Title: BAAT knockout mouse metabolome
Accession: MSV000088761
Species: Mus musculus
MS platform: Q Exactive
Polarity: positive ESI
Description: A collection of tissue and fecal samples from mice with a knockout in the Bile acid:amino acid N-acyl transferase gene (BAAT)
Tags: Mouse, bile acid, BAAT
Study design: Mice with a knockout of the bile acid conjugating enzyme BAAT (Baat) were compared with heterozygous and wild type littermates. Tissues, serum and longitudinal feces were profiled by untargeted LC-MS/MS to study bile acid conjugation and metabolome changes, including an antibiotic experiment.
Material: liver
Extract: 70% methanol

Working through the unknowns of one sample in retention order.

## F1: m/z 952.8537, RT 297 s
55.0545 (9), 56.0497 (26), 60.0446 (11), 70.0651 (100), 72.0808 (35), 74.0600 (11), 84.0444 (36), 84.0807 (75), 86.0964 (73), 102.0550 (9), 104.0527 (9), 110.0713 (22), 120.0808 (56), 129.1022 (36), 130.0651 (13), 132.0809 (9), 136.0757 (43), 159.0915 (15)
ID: Fragments with one fitting formula: 159.0915 C10H11N2+, 136.0757 C8H10NO+, 132.0809 C9H10N+, 130.0651 C9H8N+, 110.0713 C5H8N3+, 102.0550 C4H8NO2+, 86.0964 C5H12N+, 84.0807 C5H10N+, 84.0444 C4H6NO+, 74.0600 C3H8NO+, 72.0808 C4H10N+, 70.0651 C4H8N+, 60.0446 C2H6NO+, 56.0497 C3H6N+, 55.0545 C4H7+. Possible markers: 159.0915 (tryptophan immonium), 136.0757 (tyrosine immonium), 110.0713 (histidine immonium).

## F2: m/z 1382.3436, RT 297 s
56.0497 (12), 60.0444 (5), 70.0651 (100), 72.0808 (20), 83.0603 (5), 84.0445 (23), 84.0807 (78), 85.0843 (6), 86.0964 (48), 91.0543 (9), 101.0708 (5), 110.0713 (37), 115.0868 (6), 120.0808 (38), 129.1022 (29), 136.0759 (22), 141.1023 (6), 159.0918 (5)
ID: Fragments with one fitting formula: 141.1023 C7H13N2O+, 136.0759 C8H10NO+, 115.0868 C5H11N2O+, 110.0713 C5H8N3+, 91.0543 C7H7+, 86.0964 C5H12N+, 84.0807 C5H10N+, 84.0445 C4H6NO+, 83.0603 C4H7N2+, 72.0808 C4H10N+, 70.0651 C4H8N+, 56.0497 C3H6N+. Possible markers: 136.0759 (tyrosine immonium), 110.0713 (histidine immonium), 86.0964 (leucine or isoleucine immonium).

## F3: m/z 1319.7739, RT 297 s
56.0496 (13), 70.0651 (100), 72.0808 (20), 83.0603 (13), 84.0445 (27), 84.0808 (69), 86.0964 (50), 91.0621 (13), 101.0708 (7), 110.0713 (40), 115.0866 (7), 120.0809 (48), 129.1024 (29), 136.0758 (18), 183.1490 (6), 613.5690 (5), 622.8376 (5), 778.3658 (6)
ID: Fragments with one fitting formula: 136.0758 C8H10NO+, 115.0866 C5H11N2O+, 110.0713 C5H8N3+, 101.0708 C4H9N2O+, 86.0964 C5H12N+, 84.0808 C5H10N+, 84.0445 C4H6NO+, 83.0603 C4H7N2+, 72.0808 C4H10N+, 70.0651 C4H8N+, 56.0496 C3H6N+. Possible markers: 136.0758 (tyrosine immonium), 110.0713 (histidine immonium), 86.0964 (leucine or isoleucine immonium).

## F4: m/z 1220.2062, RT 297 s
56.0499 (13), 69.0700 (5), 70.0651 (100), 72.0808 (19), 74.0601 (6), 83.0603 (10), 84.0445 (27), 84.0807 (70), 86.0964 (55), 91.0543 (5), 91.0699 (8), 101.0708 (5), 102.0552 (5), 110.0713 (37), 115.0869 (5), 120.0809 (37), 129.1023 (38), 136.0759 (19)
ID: Fragments with one fitting formula: 136.0759 C8H10NO+, 115.0869 C5H11N2O+, 110.0713 C5H8N3+, 101.0708 C4H9N2O+, 91.0543 C7H7+, 86.0964 C5H12N+, 84.0807 C5H10N+, 84.0445 C4H6NO+, 83.0603 C4H7N2+, 74.0601 C3H8NO+, 72.0808 C4H10N+, 70.0651 C4H8N+, 56.0499 C3H6N+. Possible markers: 136.0759 (tyrosine immonium), 110.0713 (histidine immonium), 86.0964 (leucine or isoleucine immonium).

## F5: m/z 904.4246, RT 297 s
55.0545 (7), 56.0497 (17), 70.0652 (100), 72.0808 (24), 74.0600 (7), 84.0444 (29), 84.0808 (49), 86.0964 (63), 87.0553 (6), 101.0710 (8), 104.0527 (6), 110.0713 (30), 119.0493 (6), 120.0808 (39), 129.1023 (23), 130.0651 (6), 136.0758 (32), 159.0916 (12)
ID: Tentative composition C40H63N7NaO15+. Another ion of the same compound would help confirm this.
Annotated peaks: 159.0916 C10H11N2+ | 136.0758 C8H10NO+ | 130.0651 C9H8N+ | 119.0493 C8H7O+ | 110.0713 C5H8N3+ | 101.0710 C4H9N2O+ | 87.0553 C3H7N2O+ | 86.0964 C5H12N+ | 84.0808 C5H10N+ | 84.0444 C4H6NO+ | 74.0600 C3H8NO+ | 72.0808 C4H10N+ | 70.0652 C4H8N+ | 56.0497 C3H6N+ | 55.0545 C4H7+

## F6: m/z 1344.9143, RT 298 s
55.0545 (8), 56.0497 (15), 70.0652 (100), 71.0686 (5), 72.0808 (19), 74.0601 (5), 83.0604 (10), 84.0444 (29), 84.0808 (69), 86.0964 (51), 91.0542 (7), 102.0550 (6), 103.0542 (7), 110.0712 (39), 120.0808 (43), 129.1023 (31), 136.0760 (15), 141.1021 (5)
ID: Fragments with one fitting formula: 141.1021 C7H13N2O+, 136.0760 C8H10NO+, 110.0712 C5H8N3+, 103.0542 C8H7+, 102.0550 C4H8NO2+, 91.0542 C7H7+, 86.0964 C5H12N+, 84.0808 C5H10N+, 84.0444 C4H6NO+, 83.0604 C4H7N2+, 74.0601 C3H8NO+, 72.0808 C4H10N+, 70.0652 C4H8N+, 56.0497 C3H6N+, 55.0545 C4H7+. Possible markers: 110.0712 (histidine immonium), 86.0964 (leucine or isoleucine immonium), 84.0808 (lysine or pipecolate immonium).

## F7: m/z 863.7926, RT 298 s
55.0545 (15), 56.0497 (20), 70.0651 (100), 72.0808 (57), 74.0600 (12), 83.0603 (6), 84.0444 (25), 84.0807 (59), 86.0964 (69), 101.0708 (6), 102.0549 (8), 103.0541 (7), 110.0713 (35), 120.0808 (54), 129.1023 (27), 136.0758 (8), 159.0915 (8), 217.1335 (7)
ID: Fragments with one fitting formula: 159.0915 C10H11N2+, 136.0758 C8H10NO+, 110.0713 C5H8N3+, 103.0541 C8H7+, 102.0549 C4H8NO2+, 101.0708 C4H9N2O+, 86.0964 C5H12N+, 84.0807 C5H10N+, 84.0444 C4H6NO+, 83.0603 C4H7N2+, 74.0600 C3H8NO+, 72.0808 C4H10N+, 70.0651 C4H8N+, 56.0497 C3H6N+, 55.0545 C4H7+. Possible markers: 110.0713 (histidine immonium), 86.0964 (leucine or isoleucine immonium), 84.0807 (lysine or pipecolate immonium).

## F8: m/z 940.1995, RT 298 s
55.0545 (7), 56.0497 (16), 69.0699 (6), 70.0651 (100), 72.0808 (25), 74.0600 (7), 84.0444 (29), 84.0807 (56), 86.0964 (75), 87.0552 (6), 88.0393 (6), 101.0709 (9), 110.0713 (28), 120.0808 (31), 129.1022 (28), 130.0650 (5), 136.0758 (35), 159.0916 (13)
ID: Fragments with one fitting formula: 159.0916 C10H11N2+, 136.0758 C8H10NO+, 130.0650 C9H8N+, 110.0713 C5H8N3+, 101.0709 C4H9N2O+, 88.0393 C3H6NO2+, 87.0552 C3H7N2O+, 86.0964 C5H12N+, 84.0807 C5H10N+, 84.0444 C4H6NO+, 74.0600 C3H8NO+, 72.0808 C4H10N+, 70.0651 C4H8N+, 69.0699 C5H9+, 56.0497 C3H6N+, 55.0545 C4H7+. Possible markers: 136.0758 (tyrosine immonium), 110.0713 (histidine immonium), 86.0964 (leucine or isoleucine immonium).
